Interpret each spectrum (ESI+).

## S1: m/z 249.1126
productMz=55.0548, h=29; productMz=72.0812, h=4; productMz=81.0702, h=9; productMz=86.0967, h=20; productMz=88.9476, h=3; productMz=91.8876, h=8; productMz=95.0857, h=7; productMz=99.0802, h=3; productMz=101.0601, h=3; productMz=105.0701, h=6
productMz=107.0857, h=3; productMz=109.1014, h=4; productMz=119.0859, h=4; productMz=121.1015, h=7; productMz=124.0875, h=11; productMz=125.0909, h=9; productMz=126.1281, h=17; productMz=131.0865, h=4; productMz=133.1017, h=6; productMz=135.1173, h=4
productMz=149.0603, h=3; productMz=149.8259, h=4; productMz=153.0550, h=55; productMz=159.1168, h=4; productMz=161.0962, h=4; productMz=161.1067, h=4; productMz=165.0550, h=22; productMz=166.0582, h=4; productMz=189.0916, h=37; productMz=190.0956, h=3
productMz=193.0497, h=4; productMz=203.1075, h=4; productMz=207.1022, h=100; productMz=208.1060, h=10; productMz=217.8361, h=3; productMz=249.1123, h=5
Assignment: Neutral losses: C2H2O to 207.1022, C2H4O2 to 189.0916. Small ions: 153.0550 C8H9O3+, 133.1017 C10H13+, 124.0875 C6H10N3+, 121.1015 C9H13+, 105.0701 C8H9+, 95.0857 C7H11+, 86.0967 C5H12N+, 81.0702 C6H9+, 55.0548 C4H7+. Possible markers: 86.0967 (leucine or isoleucine immonium). No formula scored well. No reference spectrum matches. Elutes at 3.3 min.

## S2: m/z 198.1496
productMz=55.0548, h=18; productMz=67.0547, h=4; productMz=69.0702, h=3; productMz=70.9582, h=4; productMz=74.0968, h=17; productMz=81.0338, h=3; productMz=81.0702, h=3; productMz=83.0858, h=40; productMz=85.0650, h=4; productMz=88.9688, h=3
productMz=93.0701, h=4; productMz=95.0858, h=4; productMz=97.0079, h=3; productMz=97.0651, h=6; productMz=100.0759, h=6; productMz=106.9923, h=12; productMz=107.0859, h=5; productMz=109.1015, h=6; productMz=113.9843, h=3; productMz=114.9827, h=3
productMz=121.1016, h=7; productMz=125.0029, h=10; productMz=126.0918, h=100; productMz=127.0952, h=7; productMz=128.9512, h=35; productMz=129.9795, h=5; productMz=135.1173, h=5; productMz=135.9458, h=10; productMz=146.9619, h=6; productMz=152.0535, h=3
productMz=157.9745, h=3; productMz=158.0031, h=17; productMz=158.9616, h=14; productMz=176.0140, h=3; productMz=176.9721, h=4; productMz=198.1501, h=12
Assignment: Best ion formula, uncertain: C11H20NO2+. Elutes at 3.3 min.
Peaks: 55.0548 = C4H7+; 67.0547 = C5H7+; 74.0968 = C4H12N+; 83.0858 = C6H11+; 93.0701 = C7H9+; 95.0858 = C7H11+; 97.0651 = C6H9O+; 100.0759 = C5H10NO+; 107.0859 = C8H11+; 109.1015 = C8H13+; 121.1016 = C9H13+; 126.0918 = C7H12NO+; 135.1173 = C10H15+; 198.1501 = C11H20NO2+ (precursor)

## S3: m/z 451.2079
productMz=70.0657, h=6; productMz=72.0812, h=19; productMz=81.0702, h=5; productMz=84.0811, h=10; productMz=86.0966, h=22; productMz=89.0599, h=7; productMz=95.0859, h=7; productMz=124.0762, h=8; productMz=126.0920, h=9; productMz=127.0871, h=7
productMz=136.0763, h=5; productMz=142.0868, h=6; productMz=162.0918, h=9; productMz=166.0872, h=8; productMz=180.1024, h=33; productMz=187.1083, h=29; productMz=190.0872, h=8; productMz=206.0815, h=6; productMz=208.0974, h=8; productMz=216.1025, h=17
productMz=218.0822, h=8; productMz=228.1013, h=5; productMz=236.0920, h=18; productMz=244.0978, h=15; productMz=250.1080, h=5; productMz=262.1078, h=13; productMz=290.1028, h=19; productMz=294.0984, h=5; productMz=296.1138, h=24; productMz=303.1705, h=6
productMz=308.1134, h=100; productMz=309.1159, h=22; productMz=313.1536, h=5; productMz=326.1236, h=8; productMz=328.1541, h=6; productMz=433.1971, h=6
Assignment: Best ion formula, uncertain: C22H31N2O8+. Elutes at 3.3 min.
Peaks: 70.0657 = C4H8N+; 72.0812 = C4H10N+; 81.0702 = C6H9+; 84.0811 = C5H10N+; 86.0966 = C5H12N+; 89.0599 = C4H9O2+; 95.0859 = C7H11+; 124.0762 = C7H10NO+; 126.0920 = C7H12NO+; 127.0871 = C6H11N2O+; 136.0763 = C8H10NO+; 142.0868 = C7H12NO2+; 162.0918 = C10H12NO+; 166.0872 = C9H12NO2+; 180.1024 = C10H14NO2+; 187.1083 = C8H15N2O3+; 190.0872 = C11H12NO2+; 206.0815 = C11H12NO3+; 208.0974 = C11H14NO3+; 216.1025 = C13H14NO2+; 218.0822 = C12H12NO3+; 236.0920 = C12H14NO4+; 244.0978 = C14H14NO3+; 250.1080 = C13H16NO4+; 262.1078 = C14H16NO4+; 290.1028 = C15H16NO5+; 294.0984 = C14H16NO6+; 296.1138 = C14H18NO6+; 303.1705 = C17H23N2O3+; 308.1134 = C15H18NO6+; 326.1236 = C15H20NO7+; 328.1541 = C19H22NO4+; 433.1971 = C22H29N2O7+

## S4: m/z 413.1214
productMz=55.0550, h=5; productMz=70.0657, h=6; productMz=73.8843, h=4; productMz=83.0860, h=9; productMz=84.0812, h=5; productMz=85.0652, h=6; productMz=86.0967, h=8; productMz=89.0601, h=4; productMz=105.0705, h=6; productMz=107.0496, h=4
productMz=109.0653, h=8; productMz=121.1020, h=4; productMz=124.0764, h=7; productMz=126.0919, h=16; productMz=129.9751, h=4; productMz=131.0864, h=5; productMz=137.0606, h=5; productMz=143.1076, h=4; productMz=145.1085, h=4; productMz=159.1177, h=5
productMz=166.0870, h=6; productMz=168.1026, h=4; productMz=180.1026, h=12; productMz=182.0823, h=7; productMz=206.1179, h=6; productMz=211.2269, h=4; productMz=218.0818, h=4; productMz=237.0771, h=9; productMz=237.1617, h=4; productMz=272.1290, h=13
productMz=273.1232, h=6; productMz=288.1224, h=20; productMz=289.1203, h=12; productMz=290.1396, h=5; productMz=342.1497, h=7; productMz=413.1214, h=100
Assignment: Small ions: 168.1026 C9H14NO2+, 166.0870 C9H12NO2+, 159.1177 C12H15+, 145.1085 C5H13N4O+, 143.1076 C8H15O2+, 137.0606 C8H9O2+, 131.0864 C10H11+, 126.0919 C7H12NO+, 124.0764 C7H10NO+, 121.1020 C9H13+, 109.0653 C7H9O+, 107.0496 C7H7O+, 105.0705 C8H9+, 89.0601 C4H9O2+, 86.0967 C5H12N+, 85.0652 C5H9O+, 84.0812 C5H10N+, 83.0860 C6H11+, 70.0657 C4H8N+, 55.0550 C4H7+. Possible markers: 89.0601 (polyethylene glycol unit), 86.0967 (leucine or isoleucine immonium), 84.0812 (lysine or pipecolate immonium). No formula scored well. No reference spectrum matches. Elutes at 3.3 min.

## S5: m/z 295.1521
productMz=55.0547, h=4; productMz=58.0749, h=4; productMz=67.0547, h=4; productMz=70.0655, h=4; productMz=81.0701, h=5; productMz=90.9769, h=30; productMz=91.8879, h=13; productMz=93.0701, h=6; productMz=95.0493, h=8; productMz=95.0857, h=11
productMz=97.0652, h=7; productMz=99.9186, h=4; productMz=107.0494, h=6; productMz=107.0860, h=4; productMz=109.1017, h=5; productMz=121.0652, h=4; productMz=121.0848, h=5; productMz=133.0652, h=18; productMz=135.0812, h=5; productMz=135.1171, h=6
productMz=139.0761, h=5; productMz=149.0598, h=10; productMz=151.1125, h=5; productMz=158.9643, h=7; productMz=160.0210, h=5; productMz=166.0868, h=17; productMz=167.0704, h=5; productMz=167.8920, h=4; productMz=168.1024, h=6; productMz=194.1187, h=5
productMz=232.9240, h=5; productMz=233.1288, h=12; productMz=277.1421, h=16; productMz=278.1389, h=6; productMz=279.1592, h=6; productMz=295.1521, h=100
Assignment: Neutral losses: H2O to 277.1421. Small ions: 151.1125 C10H15O+, 139.0761 C8H11O2+, 135.1171 C10H15+, 109.1017 C8H13+, 107.0860 C8H11+, 97.0652 C6H9O+, 95.0857 C7H11+, 95.0493 C6H7O+, 93.0701 C7H9+, 81.0701 C6H9+, 70.0655 C4H8N+, 67.0547 C5H7+, 55.0547 C4H7+. No formula scored well. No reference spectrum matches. Elutes at 3.3 min.

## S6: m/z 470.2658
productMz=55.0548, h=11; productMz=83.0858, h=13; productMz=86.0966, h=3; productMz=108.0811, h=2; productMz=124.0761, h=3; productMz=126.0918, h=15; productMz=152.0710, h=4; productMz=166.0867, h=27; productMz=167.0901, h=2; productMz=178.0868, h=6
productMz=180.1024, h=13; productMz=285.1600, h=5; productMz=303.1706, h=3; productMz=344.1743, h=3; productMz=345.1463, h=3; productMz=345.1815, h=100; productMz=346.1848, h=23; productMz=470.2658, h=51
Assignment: Ranked ion formulas (unconfirmed): C26H36N3O5+, score 0.59. Assuming C26H36N3O5+: main product ions: 345.1815 C19H25N2O4+, 285.1600 C17H21N2O2+, 180.1024 C10H14NO2+, 178.0868 C10H12NO2+, 166.0867 C9H12NO2+, 152.0710 C8H10NO2+, 126.0918 C7H12NO+, 83.0858 C6H11+, 55.0548 C4H7+. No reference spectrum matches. Elutes at 3.3 min.

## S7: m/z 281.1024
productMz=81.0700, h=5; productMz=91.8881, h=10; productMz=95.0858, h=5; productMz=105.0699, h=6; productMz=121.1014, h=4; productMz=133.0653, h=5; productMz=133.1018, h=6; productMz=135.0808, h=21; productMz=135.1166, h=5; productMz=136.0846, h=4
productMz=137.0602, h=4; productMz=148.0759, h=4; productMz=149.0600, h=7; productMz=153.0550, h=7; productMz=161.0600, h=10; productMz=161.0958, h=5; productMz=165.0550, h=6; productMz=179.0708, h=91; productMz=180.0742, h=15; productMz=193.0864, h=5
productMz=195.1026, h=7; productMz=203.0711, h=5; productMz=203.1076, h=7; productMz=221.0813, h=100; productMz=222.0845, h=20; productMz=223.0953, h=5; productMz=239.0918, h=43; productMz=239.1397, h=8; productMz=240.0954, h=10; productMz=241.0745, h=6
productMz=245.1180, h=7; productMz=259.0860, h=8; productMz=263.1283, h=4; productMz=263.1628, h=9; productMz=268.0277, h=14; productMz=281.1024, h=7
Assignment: Likely formula C14H16O6 ([M+H]+, ion C14H17O6+). Elutes at 3.3 min.
Peaks: 81.0700 = C6H9+; 95.0858 = C7H11+; 105.0699 = C8H9+; 121.1014 = C9H13+; 133.0653 = C9H9O+; 133.1018 = C10H13+; 135.0808 = C9H11O+; 135.1166 = C10H15+; 137.0602 = C8H9O2+; 149.0600 = C9H9O2+; 153.0550 = C8H9O3+; 161.0600 = C10H9O2+; 161.0958 = C11H13O+; 165.0550 = C9H9O3+; 179.0708 = C10H11O3+; 193.0864 = C11H13O3+; 195.1026 = C11H15O3+; 203.0711 = C12H11O3+; 203.1076 = C13H15O2+; 221.0813 = C12H13O4+; 239.0918 = C12H15O5+; 281.1024 = C14H17O6+ (precursor)

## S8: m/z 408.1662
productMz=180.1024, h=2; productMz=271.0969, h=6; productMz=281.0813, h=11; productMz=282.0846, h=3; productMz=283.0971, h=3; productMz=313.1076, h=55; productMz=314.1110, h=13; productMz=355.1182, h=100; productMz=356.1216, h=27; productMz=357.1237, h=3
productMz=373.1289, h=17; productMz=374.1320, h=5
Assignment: Tentatively COc1cc(CCC(=O)O)cc(-c2cc(CCC(=O)O)cc(OC)c2O)c1O (C20H22O8, [M+NH4]+). Likely class: Phenylpropanoic acids. Elutes at 3.3 min.
Peaks: 271.0969 = C16H15O4+; 281.0813 = C17H13O4+; 313.1076 = C18H17O5+; 355.1182 = C20H19O6+; 373.1289 = C20H21O7+
Possible structures for C20H22O8 [M+NH4]+ (probability): COc1cc(CCC(=O)O)cc(-c2cc(CCC(=O)O)cc(OC)c2O)c1O: 0.64; not listed: 0.36

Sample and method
Mass spectrometer: maXis II
Run type: standard
Dataset: Foodomics - Workshop Dataset
